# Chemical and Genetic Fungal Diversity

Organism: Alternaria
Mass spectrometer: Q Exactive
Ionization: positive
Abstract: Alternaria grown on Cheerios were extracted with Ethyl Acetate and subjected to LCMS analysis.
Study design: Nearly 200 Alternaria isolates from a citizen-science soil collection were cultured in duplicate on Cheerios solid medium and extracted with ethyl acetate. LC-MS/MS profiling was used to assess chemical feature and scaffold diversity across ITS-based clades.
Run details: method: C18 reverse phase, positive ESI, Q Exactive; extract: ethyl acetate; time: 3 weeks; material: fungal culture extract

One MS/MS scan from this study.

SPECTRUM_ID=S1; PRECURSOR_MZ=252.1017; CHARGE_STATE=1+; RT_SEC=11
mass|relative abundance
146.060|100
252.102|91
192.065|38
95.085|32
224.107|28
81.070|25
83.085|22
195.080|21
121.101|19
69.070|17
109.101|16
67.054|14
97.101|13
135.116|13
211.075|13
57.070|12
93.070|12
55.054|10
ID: Losses from the precursor: CO to 224.107. Fragments with one fitting formula: 109.101 C8H13+, 97.101 C7H13+, 95.085 C7H11+, 93.070 C7H9+, 83.085 C6H11+, 81.070 C6H9+, 69.070 C5H9+, 67.054 C5H7+, 57.070 C4H9+, 55.054 C4H7+. Formula: undetermined. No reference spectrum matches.
